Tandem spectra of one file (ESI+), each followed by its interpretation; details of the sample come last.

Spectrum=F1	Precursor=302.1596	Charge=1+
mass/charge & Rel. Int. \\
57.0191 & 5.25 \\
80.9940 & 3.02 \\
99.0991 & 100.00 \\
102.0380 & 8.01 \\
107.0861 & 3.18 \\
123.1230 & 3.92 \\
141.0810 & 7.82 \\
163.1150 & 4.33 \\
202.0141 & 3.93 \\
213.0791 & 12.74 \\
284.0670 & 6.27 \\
Ion formula C14H24NO6+; adduct and structure open. A better scan would help confirm this. Some main peaks are unassigned, so the spectrum may be mixed. Elutes at 33.7 min.

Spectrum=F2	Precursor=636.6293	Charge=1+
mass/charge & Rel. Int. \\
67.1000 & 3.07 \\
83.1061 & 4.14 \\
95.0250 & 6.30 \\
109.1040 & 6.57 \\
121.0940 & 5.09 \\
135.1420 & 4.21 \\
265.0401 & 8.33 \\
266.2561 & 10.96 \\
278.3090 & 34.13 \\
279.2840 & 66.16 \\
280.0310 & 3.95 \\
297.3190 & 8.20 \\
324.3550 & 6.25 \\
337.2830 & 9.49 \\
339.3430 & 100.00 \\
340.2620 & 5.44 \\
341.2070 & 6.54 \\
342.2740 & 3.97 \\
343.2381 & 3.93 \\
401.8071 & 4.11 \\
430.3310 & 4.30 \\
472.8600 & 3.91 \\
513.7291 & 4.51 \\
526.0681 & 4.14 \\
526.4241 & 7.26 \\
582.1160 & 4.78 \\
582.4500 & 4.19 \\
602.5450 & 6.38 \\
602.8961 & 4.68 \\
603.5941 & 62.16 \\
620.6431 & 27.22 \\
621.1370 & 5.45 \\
Ion formula C41H82NO3+; adduct and structure open. A better scan would help confirm this. Some main peaks are unassigned, so the spectrum may be mixed. Elutes at 33.7 min.

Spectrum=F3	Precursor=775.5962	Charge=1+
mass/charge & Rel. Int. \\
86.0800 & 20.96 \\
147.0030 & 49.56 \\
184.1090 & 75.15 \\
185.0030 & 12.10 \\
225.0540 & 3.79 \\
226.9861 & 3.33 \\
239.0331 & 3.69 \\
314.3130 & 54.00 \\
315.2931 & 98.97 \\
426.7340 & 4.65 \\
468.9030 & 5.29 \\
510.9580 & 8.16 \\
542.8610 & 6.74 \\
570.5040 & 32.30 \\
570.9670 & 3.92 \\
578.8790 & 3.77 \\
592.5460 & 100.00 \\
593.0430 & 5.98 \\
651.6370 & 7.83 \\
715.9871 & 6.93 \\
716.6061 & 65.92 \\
Likely the lipid PC 34:2 (C42H80NO8P, [M+NH4]+). Elutes at 33.7 min.

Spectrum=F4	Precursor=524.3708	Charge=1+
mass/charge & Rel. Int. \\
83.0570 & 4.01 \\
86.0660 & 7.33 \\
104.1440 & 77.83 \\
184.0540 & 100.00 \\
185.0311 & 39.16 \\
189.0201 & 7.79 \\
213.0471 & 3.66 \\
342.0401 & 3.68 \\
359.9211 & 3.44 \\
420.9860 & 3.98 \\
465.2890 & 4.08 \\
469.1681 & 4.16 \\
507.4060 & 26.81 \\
Tentative composition C26H55NO7P+. Some main peaks are unassigned, so the spectrum may be mixed. Elutes at 33.8 min.

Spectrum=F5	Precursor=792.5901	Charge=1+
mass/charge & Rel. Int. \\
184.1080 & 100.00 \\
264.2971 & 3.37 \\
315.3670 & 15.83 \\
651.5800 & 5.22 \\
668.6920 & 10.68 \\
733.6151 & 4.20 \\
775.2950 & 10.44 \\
Tentative composition C46H83NO7P+. A better scan would help confirm this. Confidence 0.73. Elutes at 33.7 min.
Peak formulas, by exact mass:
  651.5800 C41H80O3P+ (loss of C5H3NO4)

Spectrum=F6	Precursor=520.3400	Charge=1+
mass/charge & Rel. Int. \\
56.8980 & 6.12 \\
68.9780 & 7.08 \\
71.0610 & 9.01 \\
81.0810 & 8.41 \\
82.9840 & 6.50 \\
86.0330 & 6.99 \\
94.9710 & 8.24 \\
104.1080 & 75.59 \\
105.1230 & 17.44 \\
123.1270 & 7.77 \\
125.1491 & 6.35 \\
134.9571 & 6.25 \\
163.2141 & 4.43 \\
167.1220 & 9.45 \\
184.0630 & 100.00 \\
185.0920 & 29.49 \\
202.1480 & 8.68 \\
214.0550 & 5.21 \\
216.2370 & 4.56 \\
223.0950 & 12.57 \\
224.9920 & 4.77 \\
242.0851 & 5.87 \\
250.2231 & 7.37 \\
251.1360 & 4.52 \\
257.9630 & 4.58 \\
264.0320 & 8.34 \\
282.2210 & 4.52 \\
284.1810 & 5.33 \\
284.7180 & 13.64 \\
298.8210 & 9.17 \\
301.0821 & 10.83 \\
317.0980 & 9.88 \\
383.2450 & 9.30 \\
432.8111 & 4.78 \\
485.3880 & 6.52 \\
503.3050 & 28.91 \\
Tentative composition C26H51NO7P+. A better scan would help confirm this. Elutes at 33.7 min.

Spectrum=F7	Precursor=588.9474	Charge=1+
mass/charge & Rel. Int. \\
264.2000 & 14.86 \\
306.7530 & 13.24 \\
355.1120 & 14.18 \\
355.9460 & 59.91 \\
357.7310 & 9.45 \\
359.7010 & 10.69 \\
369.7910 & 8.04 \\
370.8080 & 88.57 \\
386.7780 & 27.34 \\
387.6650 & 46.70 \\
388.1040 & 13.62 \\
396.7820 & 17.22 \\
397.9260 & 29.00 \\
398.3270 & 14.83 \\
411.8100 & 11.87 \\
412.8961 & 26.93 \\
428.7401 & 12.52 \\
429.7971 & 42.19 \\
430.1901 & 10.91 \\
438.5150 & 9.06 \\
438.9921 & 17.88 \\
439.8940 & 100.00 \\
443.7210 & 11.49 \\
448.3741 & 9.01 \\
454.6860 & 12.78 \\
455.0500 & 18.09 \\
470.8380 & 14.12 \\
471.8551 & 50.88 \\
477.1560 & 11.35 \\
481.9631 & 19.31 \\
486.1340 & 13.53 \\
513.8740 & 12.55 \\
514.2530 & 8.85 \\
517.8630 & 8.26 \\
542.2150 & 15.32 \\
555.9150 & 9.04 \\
Reads as inorganic or metal-containing ion. Confidence 0.65. Elutes at 33.7 min.

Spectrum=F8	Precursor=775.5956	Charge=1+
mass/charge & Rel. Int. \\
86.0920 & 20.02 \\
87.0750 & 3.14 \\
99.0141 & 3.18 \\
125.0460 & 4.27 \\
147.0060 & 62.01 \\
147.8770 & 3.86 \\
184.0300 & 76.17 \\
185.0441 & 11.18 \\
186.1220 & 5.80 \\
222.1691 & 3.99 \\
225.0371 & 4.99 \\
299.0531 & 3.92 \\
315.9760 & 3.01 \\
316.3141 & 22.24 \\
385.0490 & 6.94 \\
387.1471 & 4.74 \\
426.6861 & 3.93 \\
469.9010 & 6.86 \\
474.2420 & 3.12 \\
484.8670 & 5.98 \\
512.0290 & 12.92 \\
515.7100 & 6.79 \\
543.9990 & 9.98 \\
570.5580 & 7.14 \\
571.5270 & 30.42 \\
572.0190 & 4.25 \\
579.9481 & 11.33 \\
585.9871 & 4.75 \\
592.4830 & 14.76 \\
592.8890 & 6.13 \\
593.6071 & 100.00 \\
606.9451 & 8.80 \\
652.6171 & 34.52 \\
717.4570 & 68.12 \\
Likely the lipid PC 34:2 (C42H80NO8P, [M+NH4]+). Confidence 0.74. Elutes at 33.8 min.
Peak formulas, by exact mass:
  571.5270 C35H71O5+
  570.5580 C39H72NO+
  185.0441 C8H9O5+

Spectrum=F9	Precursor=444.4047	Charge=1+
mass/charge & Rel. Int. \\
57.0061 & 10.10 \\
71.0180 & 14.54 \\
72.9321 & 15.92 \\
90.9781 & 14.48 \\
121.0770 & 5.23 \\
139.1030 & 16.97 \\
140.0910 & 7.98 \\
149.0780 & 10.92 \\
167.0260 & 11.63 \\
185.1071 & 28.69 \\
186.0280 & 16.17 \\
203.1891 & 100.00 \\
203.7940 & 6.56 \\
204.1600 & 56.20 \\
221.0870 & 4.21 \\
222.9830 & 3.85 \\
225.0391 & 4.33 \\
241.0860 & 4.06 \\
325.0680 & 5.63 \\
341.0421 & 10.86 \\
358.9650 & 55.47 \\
Ion formula C26H54NO4+; adduct and structure open. A better scan would help confirm this. Some main peaks are unassigned, so the spectrum may be mixed. Elutes at 33.7 min.

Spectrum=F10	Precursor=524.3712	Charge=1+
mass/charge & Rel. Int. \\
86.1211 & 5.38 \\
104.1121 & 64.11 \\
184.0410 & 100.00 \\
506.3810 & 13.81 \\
Ion formula C26H55NO7P+; adduct and structure open. Elutes at 33.7 min.

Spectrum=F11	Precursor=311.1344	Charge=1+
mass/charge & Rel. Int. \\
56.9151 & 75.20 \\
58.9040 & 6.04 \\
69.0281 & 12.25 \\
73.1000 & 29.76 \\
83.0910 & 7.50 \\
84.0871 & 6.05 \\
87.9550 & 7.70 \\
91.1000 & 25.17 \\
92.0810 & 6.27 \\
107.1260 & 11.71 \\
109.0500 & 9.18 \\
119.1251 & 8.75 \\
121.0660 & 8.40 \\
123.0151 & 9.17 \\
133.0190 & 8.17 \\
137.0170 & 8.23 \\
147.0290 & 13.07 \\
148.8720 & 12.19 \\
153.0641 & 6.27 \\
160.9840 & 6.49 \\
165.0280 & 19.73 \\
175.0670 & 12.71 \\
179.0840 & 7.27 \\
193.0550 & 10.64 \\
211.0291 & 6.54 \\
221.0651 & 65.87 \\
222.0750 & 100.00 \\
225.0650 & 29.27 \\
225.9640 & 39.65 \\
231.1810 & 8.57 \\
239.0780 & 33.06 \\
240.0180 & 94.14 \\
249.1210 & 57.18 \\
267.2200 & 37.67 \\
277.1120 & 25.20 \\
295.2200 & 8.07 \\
Reads as siloxane background ion. A better scan would help confirm this. Confidence 0.93. Elutes at 33.7 min.

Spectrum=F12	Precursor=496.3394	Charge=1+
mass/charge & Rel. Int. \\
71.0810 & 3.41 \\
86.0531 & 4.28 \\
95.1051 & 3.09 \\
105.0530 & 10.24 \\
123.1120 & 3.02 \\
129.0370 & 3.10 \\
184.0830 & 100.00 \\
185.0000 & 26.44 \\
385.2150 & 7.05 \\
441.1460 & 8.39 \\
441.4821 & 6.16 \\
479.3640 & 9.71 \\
Tentative composition C24H51NO7P+. Elutes at 33.7 min.

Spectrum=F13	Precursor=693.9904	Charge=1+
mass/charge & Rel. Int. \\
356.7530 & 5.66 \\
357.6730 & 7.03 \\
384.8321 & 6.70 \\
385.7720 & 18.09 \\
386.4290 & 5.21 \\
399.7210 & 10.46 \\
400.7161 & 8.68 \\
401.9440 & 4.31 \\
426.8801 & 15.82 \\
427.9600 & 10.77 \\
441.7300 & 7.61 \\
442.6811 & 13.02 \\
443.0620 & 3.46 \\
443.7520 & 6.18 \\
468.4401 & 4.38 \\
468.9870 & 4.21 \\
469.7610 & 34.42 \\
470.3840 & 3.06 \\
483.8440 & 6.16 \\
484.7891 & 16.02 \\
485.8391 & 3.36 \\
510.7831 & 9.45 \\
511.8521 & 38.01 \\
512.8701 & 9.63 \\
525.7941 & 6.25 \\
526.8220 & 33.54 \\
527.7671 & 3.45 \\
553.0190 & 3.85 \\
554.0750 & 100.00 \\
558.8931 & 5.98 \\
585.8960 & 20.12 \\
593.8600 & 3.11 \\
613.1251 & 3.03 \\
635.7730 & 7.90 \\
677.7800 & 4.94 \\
Reads as inorganic or metal-containing ion. Confidence 0.65. Elutes at 33.7 min.

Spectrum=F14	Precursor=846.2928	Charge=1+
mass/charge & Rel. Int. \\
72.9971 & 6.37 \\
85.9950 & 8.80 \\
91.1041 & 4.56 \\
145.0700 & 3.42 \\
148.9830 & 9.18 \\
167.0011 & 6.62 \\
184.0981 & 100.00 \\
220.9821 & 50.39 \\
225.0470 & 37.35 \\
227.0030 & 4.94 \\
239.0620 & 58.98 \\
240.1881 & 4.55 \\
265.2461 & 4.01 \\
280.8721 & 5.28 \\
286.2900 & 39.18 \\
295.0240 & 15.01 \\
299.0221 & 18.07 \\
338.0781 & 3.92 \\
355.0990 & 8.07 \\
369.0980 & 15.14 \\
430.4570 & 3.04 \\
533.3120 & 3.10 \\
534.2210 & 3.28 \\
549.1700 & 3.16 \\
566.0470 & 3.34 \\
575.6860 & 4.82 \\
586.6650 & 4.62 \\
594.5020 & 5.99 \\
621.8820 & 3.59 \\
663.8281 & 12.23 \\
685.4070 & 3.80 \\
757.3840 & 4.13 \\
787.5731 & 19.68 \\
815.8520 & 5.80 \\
Reads as siloxane background ion. A better scan would help confirm this. Confidence 0.93. Elutes at 33.7 min.

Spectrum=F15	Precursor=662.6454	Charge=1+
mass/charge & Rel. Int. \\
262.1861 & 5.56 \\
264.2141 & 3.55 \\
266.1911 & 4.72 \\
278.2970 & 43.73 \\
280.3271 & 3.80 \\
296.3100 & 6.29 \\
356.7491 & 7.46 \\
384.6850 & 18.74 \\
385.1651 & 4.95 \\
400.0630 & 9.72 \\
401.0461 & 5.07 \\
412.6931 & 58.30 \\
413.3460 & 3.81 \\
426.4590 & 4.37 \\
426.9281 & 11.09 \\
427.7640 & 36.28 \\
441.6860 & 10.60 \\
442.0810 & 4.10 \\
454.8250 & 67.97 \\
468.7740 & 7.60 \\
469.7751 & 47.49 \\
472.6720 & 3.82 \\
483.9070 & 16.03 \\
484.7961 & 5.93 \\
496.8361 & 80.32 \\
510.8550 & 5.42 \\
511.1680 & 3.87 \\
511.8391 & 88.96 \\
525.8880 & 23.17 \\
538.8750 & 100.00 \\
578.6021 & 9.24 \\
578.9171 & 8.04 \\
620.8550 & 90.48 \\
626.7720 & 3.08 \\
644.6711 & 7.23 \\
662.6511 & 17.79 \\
Reads as inorganic or metal-containing ion. Confidence 0.65. Elutes at 33.7 min.

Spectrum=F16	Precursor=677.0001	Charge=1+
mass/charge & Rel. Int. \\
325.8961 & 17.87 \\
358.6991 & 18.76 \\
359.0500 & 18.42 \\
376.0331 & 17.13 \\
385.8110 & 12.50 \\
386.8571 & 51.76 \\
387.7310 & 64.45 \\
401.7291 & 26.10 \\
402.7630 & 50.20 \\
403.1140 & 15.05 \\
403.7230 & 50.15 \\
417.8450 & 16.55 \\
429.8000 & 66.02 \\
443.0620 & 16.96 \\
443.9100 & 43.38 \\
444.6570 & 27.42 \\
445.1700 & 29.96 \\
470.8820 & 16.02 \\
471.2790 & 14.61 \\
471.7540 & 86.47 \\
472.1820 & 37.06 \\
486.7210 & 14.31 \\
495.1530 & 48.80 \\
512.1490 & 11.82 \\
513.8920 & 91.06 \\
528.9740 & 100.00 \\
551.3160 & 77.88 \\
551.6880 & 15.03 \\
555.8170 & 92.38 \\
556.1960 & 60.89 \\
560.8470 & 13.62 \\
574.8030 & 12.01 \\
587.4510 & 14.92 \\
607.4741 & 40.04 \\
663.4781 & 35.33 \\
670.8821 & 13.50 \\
Reads as inorganic or metal-containing ion. Confidence 0.65. Elutes at 33.7 min.

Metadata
Organism: Homo sapiens
Instrument: Orbitrap Eclipse
Method: MS/MS in quadrupole linear ion trap
Material: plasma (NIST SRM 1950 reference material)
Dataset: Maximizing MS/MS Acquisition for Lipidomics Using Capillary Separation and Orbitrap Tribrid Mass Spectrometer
Tags: lipidomics, nanoLC, tribrid instrument
